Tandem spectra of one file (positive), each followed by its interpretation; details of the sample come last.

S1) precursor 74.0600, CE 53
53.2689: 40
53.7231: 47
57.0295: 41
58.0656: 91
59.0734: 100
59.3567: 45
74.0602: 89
Ion formula C3H8NO+; adduct and structure open. The spectrum may be mixed. Observed at 1867 s.

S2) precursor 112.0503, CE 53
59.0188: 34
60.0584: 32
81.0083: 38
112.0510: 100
Likely formula C4H5N3O ([M+H]+, ion C4H6N3O+). Observed at 1881 s.

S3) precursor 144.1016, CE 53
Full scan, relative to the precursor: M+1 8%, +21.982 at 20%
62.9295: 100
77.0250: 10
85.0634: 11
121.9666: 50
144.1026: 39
Best ion formula, uncertain: C7H14NO2+. Much of the strong signal is not assigned to this ion. Observed at 1742 s.

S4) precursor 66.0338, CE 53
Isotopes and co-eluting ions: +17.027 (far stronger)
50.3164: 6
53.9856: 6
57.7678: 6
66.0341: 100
Best ion formula, uncertain: C4H4N+. Another ion of the same compound would help confirm this. Observed at 1715 s.

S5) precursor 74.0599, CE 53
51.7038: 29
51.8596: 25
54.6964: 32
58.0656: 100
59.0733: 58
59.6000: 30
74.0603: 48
Ion formula C3H8NO+; adduct and structure open. The spectrum may be mixed. Observed at 1811 s.

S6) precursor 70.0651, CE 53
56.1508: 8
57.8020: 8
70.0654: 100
Best ion formula, uncertain: C4H8N+. Possibly formed in the source. Observed at 1846 s.

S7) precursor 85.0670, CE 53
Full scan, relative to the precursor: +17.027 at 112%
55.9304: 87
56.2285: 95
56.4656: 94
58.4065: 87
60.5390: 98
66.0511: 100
Best ion formula, uncertain: C4H7N2+. What was isolated is the M+2 isotope of that ion. Observed at 1762 s.

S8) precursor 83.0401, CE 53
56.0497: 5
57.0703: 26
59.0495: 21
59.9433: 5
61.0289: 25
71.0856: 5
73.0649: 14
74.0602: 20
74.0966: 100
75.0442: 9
No annotation. The spectrum may be mixed. Observed at 1738 s.

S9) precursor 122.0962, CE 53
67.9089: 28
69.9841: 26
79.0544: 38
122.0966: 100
Ion formula C8H12N+; adduct and structure open. The spectrum may be mixed. Observed at 1874 s.

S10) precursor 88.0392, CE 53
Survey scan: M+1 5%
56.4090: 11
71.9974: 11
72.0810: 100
Best ion formula, uncertain: C3H6NO2+. A better scan would help confirm this. Much of the strong signal is not assigned to this ion. Observed at 1866 s.

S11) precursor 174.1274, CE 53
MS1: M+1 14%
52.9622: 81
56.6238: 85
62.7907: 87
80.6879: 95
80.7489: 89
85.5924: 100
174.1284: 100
Best ion formula, uncertain: C12H16N+. A better scan would help confirm this. Much of the strong signal is not assigned to this ion. Observed at 1779 s.

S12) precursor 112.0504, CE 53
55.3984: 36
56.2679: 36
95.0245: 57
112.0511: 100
Ion formula C4H6N3O+; adduct and structure open. A better scan would help confirm this. Observed at 1814 s.

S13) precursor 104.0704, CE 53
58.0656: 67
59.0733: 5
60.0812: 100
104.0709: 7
Likely formula C4H9NO2 ([M+H]+, ion C4H10NO2+). (p = 0.74) The spectrum may be mixed. Observed at 1775 s.
Peak assignments: 104.0709: C4H10NO2+ (precursor); 60.0812: C3H10N+; 58.0656: C3H8N+

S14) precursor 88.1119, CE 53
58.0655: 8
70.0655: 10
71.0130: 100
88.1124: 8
Best ion formula, uncertain: C5H14N+. Much of the strong signal is not assigned to this ion. The spectrum may be mixed. Observed at 1783 s.

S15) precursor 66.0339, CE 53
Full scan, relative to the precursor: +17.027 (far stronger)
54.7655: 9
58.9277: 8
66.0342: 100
Best ion formula, uncertain: C4H4N+. Another ion of the same compound would help confirm this. Observed at 1766 s.

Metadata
Source: Rattus norvegicus
Acquired on: Thermo Q Exactive Orbitrap
Study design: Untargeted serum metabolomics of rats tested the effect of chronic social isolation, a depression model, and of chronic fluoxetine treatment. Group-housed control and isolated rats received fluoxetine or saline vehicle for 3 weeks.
Treatment: fluoxetine
Time: 3 weeks treatment
Dose: 15 mg/kg/day
Material: serum
Health: control (group housed)
Study: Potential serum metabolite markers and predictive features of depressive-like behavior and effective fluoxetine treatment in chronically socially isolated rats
